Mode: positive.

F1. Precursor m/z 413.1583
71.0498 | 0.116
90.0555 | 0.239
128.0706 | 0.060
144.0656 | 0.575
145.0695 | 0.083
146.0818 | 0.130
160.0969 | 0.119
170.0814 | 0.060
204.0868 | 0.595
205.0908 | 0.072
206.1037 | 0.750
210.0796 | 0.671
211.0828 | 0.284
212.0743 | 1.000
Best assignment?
Neutral losses: C8H13NO5 to 210.0796. Low-mass fragments fit 170.0814 C8H12NO3+, 160.0969 C7H14NO3+, 146.0818 C6H12NO3+, 144.0656 C6H10NO3+, 128.0706 C6H10NO2+, 90.0555 C3H8NO2+, 71.0498 C4H7O+. No confident formula. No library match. It comes off at 1.5 min.

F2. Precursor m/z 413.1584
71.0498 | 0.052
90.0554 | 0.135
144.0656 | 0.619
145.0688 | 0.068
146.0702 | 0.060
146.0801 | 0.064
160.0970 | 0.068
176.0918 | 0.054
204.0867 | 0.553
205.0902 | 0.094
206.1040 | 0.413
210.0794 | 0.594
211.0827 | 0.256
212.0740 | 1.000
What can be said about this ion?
Neutral losses: C8H13NO5 to 210.0794. Low-mass fragments fit 160.0970 C7H14NO3+, 144.0656 C6H10NO3+, 90.0554 C3H8NO2+, 71.0498 C4H7O+. No confident formula. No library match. It comes off at 1.5 min.

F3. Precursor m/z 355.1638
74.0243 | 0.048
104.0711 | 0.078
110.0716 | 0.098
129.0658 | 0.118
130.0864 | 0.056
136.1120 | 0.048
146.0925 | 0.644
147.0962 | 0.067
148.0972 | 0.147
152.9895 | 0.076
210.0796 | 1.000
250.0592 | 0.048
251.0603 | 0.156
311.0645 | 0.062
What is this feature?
Low-mass fragments fit 148.0972 C6H14NO3+, 146.0925 C5H12N3O2+, 130.0864 C6H12NO2+, 129.0658 C5H9N2O2+, 110.0716 C5H8N3+, 104.0711 C4H10NO2+. No confident formula. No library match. It comes off at 1.5 min.

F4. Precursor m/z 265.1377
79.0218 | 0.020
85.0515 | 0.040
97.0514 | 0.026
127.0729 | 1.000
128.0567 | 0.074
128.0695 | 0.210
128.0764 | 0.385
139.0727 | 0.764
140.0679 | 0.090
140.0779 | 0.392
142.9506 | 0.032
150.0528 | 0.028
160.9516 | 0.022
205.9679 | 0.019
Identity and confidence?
[M+H]+ of C7H12N12; best candidate, uncertain: Nc1nc(N)nc(NCNc2nc(N)nc(N)n2)n1. It comes off at 1.6 min.
Chance of each structure for C7H12N12 [M+H]+: Nc1nc(N)nc(NCNc2nc(N)nc(N)n2)n1, p=62%; none of these, p=38%

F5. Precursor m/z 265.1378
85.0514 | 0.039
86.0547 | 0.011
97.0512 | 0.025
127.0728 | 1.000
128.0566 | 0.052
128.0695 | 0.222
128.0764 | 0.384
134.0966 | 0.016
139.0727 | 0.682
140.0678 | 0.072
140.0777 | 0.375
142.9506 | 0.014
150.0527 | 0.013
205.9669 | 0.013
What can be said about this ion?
[M+H]+ of C7H12N12; best candidate, uncertain: Nc1nc(N)nc(NCNc2nc(N)nc(N)n2)n1. It comes off at 1.6 min.
Chance of each structure for C7H12N12 [M+H]+: Nc1nc(N)nc(NCNc2nc(N)nc(N)n2)n1, p=63%; none of these, p=37%

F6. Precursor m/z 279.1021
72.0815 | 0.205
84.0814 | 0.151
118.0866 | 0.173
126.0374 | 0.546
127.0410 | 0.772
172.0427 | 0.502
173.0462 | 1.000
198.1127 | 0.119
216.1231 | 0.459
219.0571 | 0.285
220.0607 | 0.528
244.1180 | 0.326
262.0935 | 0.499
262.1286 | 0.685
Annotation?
Low-mass fragments fit 118.0866 C5H12NO2+, 84.0814 C5H10N+, 72.0815 C4H10N+. No confident formula. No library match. It comes off at 1.7 min.

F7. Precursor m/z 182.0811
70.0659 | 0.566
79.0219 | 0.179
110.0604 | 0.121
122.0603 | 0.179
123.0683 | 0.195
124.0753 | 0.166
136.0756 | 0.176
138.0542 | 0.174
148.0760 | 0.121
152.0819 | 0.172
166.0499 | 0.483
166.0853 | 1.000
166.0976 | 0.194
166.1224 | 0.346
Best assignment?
The ion is C9H12NO3+. It comes off at 1.7 min.
Fragment ions: 166.0499: C8H8NO3+ (loss of CH4); 136.0756: C8H10NO+ (loss of CH2O2); 124.0753: C7H10NO+ (loss of C2H2O2); 123.0683: C7H9NO+•; 122.0603: C7H8NO+ (loss of C2H4O2); 110.0604: C6H8NO+ (loss of C3H4O2); 70.0659: C4H8N+

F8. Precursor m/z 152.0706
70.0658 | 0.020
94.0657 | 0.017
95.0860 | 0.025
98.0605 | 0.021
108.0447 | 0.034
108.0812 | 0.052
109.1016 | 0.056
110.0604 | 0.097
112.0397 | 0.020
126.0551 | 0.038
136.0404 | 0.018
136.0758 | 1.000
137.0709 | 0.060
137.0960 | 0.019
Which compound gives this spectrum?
The ion is C8H10NO2+. It comes off at 1.9 min.

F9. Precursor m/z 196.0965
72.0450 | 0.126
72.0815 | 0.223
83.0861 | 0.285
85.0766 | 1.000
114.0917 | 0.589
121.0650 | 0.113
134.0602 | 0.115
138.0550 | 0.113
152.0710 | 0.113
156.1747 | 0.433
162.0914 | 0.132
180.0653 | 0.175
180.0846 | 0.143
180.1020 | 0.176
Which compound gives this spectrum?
The ion is C10H14NO3+. It comes off at 1.9 min.
Fragment ions: 180.0653: C9H10NO3+ (loss of CH4); 152.0710: C8H10NO2+ (loss of C2H4O); 138.0550: C7H8NO2+ (loss of C3H6O); 134.0602: C8H8NO+ (loss of C2H6O2); 121.0650: C8H9O+ (loss of C2H5NO2); 114.0917: C6H12NO+ (loss of C4H2O2); 83.0861: C6H11+; 72.0815: C4H10N+; 72.0450: C3H6NO+

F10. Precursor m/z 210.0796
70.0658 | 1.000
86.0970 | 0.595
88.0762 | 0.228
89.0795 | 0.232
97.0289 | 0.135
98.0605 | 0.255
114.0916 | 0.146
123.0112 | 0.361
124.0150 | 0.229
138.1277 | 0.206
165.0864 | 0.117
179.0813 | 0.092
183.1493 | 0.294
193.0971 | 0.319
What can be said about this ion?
Best ion formula, uncertain: C7H16NO4S+. It comes off at 1.9 min.
Chance of each structure for C7H15NO4S [M+H]+: 3[N-Morpholino]propane sulfonic acid, O=S(=O)(O)CCCN1CCOCC1, p=17%; none of these, p=83%
Fragment ions: 123.0112: C3H7O3S+ (loss of C4H9NO); 114.0916: C6H12NO+ (loss of CH4O3S); 98.0605: C5H8NO+; 97.0289: C5H5O2+; 88.0762: C4H10NO+; 86.0970: C5H12N+; 70.0658: C4H8N+

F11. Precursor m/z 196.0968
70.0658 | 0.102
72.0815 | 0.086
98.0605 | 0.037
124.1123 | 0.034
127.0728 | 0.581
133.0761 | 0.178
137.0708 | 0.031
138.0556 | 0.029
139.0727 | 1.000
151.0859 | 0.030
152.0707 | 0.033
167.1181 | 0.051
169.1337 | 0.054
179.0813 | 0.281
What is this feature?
The ion is C10H14NO3+. This scan alone may not settle the call. Much of the strong signal is not assigned to this ion. It comes off at 2.0 min.

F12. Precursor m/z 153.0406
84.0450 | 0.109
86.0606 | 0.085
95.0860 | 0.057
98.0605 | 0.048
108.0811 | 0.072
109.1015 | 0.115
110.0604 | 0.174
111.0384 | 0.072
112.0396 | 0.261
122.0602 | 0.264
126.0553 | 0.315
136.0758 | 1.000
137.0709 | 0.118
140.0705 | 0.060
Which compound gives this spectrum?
Best ion formula, uncertain: C5H5N4O2+. This scan alone may not settle the call. Much of the strong signal is not assigned to this ion. It comes off at 2.0 min.

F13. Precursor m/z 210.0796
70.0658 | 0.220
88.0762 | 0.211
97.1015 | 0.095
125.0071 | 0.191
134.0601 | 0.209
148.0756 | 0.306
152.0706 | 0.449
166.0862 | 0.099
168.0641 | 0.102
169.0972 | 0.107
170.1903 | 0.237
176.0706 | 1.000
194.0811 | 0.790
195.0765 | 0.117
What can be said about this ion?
Best ion formula, uncertain: C7H16NO4S+. This scan alone may not settle the call. Much of the strong signal is not assigned to this ion. It comes off at 2.0 min.

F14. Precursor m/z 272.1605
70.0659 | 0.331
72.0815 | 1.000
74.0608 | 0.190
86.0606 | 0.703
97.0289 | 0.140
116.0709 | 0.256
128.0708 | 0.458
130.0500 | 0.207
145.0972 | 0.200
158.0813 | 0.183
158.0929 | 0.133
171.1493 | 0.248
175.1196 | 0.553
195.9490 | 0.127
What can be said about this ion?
Best ion formula, uncertain: C12H22N3O4+. It comes off at 2.1 min.
Fragment ions: 171.1493: C9H19N2O+; 158.0929: C6H12N3O2+; 158.0813: C7H12NO3+; 145.0972: C6H13N2O2+; 130.0500: C5H8NO3+; 128.0708: C6H10NO2+; 116.0709: C5H10NO2+; 97.0289: C5H5O2+; 86.0606: C4H8NO+; 74.0608: C3H8NO+; 72.0815: C4H10N+; 70.0659: C4H8N+

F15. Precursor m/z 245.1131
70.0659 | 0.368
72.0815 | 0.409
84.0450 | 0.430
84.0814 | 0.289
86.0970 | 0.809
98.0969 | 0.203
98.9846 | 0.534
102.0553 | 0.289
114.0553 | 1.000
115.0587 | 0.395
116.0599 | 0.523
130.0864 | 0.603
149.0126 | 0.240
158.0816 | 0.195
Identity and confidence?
Best ion formula, uncertain: C10H17N2O5+. It comes off at 2.1 min.
Chance of each structure for C10H16N2O5 [M+H]+: Glu-Pro, NC(CCC(=O)O)C(=O)N1CCCC1C(=O)O, p=9%; gamma-Glutamylproline, NC(CCC(=O)N1CCCC1C(=O)O)C(=O)O, p=5%; none of these, p=86%
Fragment ions: 158.0816: C7H12NO3+ (loss of C3H5NO2); 130.0864: C6H12NO2+; 114.0553: C5H8NO2+; 102.0553: C4H8NO2+; 98.0969: C6H12N+; 86.0970: C5H12N+; 84.0814: C5H10N+; 84.0450: C4H6NO+; 72.0815: C4H10N+; 70.0659: C4H8N+

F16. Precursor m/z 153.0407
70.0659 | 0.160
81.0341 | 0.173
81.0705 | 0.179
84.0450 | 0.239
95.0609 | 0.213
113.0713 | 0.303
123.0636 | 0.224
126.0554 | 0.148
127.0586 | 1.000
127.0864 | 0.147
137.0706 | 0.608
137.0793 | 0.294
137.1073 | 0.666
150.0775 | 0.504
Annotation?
Best ion formula, uncertain: C5H5N4O2+. This scan alone may not settle the call. Much of the strong signal is not assigned to this ion. It comes off at 2.2 min.

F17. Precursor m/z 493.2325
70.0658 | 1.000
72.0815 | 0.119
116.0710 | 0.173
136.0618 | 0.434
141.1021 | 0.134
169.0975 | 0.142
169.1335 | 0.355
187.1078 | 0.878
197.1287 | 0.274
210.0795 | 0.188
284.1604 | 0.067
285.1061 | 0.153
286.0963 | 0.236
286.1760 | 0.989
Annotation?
Low-mass fragments fit 169.1335 C9H17N2O+, 169.0975 C8H13N2O2+, 141.1021 C7H13N2O+, 136.0618 C5H6N5+, 116.0710 C5H10NO2+, 72.0815 C4H10N+, 70.0658 C4H8N+. No confident formula. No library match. It comes off at 2.3 min.

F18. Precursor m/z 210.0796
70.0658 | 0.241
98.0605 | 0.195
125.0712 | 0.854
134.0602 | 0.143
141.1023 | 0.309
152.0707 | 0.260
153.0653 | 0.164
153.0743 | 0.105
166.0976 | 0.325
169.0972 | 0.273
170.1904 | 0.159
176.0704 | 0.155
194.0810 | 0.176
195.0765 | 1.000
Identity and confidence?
Best ion formula, uncertain: C7H16NO4S+. This ion alone may not settle the call. Much of the strong signal is not assigned to this ion. It comes off at 2.4 min.

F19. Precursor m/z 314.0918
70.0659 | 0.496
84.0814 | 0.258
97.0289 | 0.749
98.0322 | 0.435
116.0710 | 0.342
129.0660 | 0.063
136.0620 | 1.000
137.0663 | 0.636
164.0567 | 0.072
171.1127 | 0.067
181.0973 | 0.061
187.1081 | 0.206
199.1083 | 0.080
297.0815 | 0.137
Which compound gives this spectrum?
[M+H]+ of C11H15N5O4S; a weak lead is 5'-Deoxy-5'-(methylsulfinyl)adenosine, C[S+]([O-])CC1OC(n2cnc3c(N)ncnc32)C(O)C1O or something close to it. Class: 5'-deoxyribonucleosides. It comes off at 2.4 min.
Chance of each structure for C11H15N5O4S [M+H]+: 5'-Deoxy-5'-(methylsulfinyl)adenosine, C[S+]([O-])CC1OC(n2cnc3c(N)ncnc32)C(O)C1O, p=34%; none of these, p=66%
Fragment ions: 199.1083: C9H15N2O3+; 187.1081: C8H15N2O3+; 181.0973: C9H13N2O2+; 171.1127: C8H15N2O2+; 164.0567: C6H6N5O+; 136.0620: C5H6N5+; 129.0660: C5H9N2O2+; 116.0710: C5H10NO2+; 97.0289: C5H5O2+; 84.0814: C5H10N+; 70.0659: C4H8N+

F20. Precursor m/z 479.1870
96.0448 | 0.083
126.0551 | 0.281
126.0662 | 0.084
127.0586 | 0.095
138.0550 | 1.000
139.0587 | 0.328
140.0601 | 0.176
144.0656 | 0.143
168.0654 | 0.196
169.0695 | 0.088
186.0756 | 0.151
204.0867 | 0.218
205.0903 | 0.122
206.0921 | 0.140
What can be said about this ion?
Likely (NAG)(NAM)-None, CC(=O)NC1C(OC2C(CO)OC(O)C(NC(C)=O)C2OC(C)C(=O)O)OC(CO)C(O)C1O or a close isomer (C19H32N2O13, [M+H-H2O]+). It comes off at 2.5 min.
Chance of each structure: (NAG)(NAM)-None, CC(=O)NC1C(OC2C(CO)OC(O)C(NC(C)=O)C2OC(C)C(=O)O)OC(CO)C(O)C1O as [M+H-H2O]+, p=12%; (NAG)(anNAM)-None, CC(=O)NC1C(OC2C3COC(O3)C(NC(C)=O)C2OC(C)C(=O)O)OC(CO)C(O)C1O as [M+H]+, p=4%; none of these, p=84%
Fragment ions: 204.0867: C8H14NO5+; 186.0756: C8H12NO4+; 168.0654: C8H10NO3+; 144.0656: C6H10NO3+; 138.0550: C7H8NO2+; 126.0551: C6H8NO2+; 96.0448: C5H6NO+

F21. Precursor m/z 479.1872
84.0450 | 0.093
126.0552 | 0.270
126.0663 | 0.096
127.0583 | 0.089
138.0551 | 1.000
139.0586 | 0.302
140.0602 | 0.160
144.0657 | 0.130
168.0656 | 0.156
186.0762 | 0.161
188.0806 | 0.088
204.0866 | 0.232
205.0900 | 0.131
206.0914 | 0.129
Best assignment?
Likely (NAG)(NAM)-None, CC(=O)NC1C(OC2C(CO)OC(O)C(NC(C)=O)C2OC(C)C(=O)O)OC(CO)C(O)C1O or a close isomer (C19H32N2O13, [M+H-H2O]+). It comes off at 2.5 min.
Chance of each structure: (NAG)(NAM)-None, CC(=O)NC1C(OC2C(CO)OC(O)C(NC(C)=O)C2OC(C)C(=O)O)OC(CO)C(O)C1O as [M+H-H2O]+, p=12%; (NAG)(anNAM)-None, CC(=O)NC1C(OC2C3COC(O3)C(NC(C)=O)C2OC(C)C(=O)O)OC(CO)C(O)C1O as [M+H]+, p=4%; none of these, p=84%
Fragment ions: 204.0866: C8H14NO5+; 186.0762: C8H12NO4+; 168.0656: C8H10NO3+; 144.0657: C6H10NO3+; 138.0551: C7H8NO2+; 126.0552: C6H8NO2+; 84.0450: C4H6NO+

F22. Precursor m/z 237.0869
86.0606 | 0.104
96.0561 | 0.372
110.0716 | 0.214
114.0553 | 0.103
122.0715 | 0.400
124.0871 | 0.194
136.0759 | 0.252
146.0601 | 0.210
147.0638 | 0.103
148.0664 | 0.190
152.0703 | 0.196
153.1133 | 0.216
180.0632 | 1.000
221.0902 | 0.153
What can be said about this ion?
The ion is C11H13N2O4+. This scan alone may not settle the call. It comes off at 2.5 min.

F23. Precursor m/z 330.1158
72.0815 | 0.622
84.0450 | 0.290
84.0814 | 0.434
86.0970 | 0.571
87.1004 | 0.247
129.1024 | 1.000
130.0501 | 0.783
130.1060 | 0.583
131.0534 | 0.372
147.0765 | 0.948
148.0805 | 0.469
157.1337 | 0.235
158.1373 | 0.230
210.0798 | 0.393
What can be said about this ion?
The ion is C12H21NNaO8+. This scan alone may not settle the call. It comes off at 2.6 min.

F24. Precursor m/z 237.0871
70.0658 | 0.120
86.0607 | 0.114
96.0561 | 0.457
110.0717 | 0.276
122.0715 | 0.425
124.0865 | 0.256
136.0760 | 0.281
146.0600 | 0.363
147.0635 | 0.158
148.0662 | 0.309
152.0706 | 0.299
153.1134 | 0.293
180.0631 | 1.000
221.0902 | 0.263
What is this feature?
The ion is C11H13N2O4+. This scan alone may not settle the call. It comes off at 2.6 min.

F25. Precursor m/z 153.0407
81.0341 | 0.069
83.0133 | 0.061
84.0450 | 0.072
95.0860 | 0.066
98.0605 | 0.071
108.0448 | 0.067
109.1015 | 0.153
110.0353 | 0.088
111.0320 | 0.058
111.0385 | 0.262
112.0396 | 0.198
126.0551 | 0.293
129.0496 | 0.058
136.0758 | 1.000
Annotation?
Ion C5H5N4O2+, likely [M+H]+ of C5H4N4O2; structure open. Much of the strong signal is not assigned to this ion. It comes off at 2.6 min.

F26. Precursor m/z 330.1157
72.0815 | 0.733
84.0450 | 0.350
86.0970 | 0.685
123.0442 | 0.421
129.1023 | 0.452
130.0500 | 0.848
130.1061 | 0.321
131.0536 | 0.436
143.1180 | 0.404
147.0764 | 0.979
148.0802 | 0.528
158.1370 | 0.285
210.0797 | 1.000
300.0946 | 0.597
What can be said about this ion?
The ion is C12H21NNaO8+. This scan alone may not settle the call. It comes off at 2.6 min.

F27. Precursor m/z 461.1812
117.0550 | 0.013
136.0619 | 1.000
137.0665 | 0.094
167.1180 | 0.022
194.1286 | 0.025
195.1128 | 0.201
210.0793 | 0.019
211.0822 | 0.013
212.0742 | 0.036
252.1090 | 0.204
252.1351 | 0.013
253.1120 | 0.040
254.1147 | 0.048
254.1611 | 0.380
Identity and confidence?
Low-mass fragments fit 136.0619 C5H6N5+. Tentative formulas, best first: C17H29N6O7S+ 0.16. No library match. It comes off at 2.6 min.

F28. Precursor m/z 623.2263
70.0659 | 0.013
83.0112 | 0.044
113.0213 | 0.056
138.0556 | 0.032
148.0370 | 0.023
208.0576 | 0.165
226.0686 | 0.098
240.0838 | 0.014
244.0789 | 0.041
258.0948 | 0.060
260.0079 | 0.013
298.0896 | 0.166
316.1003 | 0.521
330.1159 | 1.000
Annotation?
Best ion formula, uncertain: C23H40N2NaO16+. It comes off at 2.7 min.
Fragment ions: 330.1159: C12H21NNaO8+; 316.1003: C11H19NNaO8+; 298.0896: C11H17NNaO7+; 258.0948: C9H17NNaO6+; 244.0789: C8H15NNaO6+; 226.0686: C8H13NNaO5+; 208.0576: C8H11NNaO4+; 113.0213: C3H6NaO3+; 83.0112: C2H4NaO2+

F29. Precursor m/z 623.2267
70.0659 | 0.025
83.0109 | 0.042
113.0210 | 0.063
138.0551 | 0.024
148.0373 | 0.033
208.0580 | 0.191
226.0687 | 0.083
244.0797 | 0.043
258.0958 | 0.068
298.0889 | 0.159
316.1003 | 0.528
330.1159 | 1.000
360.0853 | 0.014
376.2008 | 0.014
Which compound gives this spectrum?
Best ion formula, uncertain: C23H40N2NaO16+. It comes off at 2.7 min.
Fragment ions: 330.1159: C12H21NNaO8+; 316.1003: C11H19NNaO8+; 258.0958: C9H17NNaO6+; 244.0797: C8H15NNaO6+; 226.0687: C8H13NNaO5+; 208.0580: C8H11NNaO4+; 113.0210: C3H6NaO3+; 83.0109: C2H4NaO2+

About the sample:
Sample origin: Streptomyces scabies
MS platform: Q Exactive
This injection: medium: MYM; extract: methanol; genotype: knockout
Project: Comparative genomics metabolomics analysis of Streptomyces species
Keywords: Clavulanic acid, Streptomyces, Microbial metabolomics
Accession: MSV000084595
